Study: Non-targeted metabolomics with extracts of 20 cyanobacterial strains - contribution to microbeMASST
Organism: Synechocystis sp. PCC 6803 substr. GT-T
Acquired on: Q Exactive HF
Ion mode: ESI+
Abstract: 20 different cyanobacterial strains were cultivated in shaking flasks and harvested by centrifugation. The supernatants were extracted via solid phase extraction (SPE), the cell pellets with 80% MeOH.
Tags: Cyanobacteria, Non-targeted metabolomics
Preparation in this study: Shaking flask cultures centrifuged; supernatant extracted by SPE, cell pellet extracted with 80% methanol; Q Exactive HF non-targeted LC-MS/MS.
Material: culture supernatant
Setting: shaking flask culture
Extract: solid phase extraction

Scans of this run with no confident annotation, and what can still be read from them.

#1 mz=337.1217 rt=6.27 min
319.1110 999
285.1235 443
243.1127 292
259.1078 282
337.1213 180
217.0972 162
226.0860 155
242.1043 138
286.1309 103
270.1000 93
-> Neutral losses: H2O to 319.1110. Ranked ion formulas (unconfirmed): C16H21N2O4S+ (score 0.87, explains 62%). If right, neutral C16H20N2O4S, [M+H]+. Assuming C16H21N2O4S+: assigned ions: 319.1110 C16H19N2O3S+, 285.1235 C16H17N2O3+, 259.1078 C14H15N2O3+, 243.1127 C14H15N2O2+, 226.0860 C14H12NO2+, 217.0972 C12H13N2O2+.

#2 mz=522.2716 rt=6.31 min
272.1757 999 C16H22N3O+
159.0918 841 C10H11N2+
187.0863 630 C11H11N2O+
255.1482 579 C14H17N5+•
86.0970 418 C5H12N+
200.1432 402 C14H18N+
130.0652 370 C9H8N+
170.0603 308 C11H8NO+
144.0813 288 C10H10N+
227.1542 280 C15H19N2+
-> C28H36N5O5+; most likely C28H35N5O5 as [M+H]+. No structure assigned.

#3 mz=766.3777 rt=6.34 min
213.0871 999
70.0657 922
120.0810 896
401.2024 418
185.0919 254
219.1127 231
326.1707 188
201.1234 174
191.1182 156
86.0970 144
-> Low-mass fragments fit 120.0810 C8H10N+, 86.0970 C5H12N+, 70.0657 C4H8N+. Commonly read as 120.0810 (phenylalanine immonium), 70.0657 (proline immonium), though other structures fit.

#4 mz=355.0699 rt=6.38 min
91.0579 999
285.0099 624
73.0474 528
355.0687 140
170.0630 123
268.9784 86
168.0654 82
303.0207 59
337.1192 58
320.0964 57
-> Likely siloxane background ion.

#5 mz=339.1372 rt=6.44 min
294.1156 999 C15H20NO3S+ loss of CH3NO
339.1379 269 C16H23N2O4S+ precursor
276.1050 237
304.0999 222
321.1270 159 C16H21N2O3S+ loss of H2O
248.1108 148 C14H18NOS+ loss of C2H5NO3
322.1107 134 C16H20NO4S+ loss of NH3
217.9632 91
216.1016 86 C13H14NO2+
180.0479 64 C9H10NOS+
-> C16H23N2O4S+; most likely C16H22N2O4S as [M+H]+. No structure assigned.

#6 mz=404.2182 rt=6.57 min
120.0810 999 C8H10N+
116.0710 575 C5H10NO2+
70.0659 125 C4H8N+
114.0917 86 C6H12NO+
263.1388 70 C14H19N2O3+
242.7229 36
312.9532 34
82.0773 32
-> C21H30N3O5+; most likely C21H29N3O5 as [M+H]+. No structure assigned.
Possible structures for C21H29N3O5 [M+H]+ (probability): CCC(C)C(NC=O)C(=O)NC(Cc1ccccc1)C(=O)N1CCCC1C(=O)O (in silico) 12%; not listed 88%

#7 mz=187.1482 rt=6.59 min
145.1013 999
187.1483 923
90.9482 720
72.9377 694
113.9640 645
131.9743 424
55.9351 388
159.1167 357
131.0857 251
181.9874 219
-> Tentative composition C14H19+. This spectrum alone may not be enough to confirm it. Much of the strong signal is not assigned to this ion.

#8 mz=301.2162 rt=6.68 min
255.1127 999
81.0705 402 C6H9+
301.2166 386 C20H29O2+ precursor
93.0703 323 C7H9+
121.1017 311 C9H13+
227.1181 217
145.1012 216 C11H13+
119.0859 203 C9H11+
133.1019 199 C10H13+
107.0859 198 C8H11+
-> Ion formula C20H29O2+; adduct and structure open.
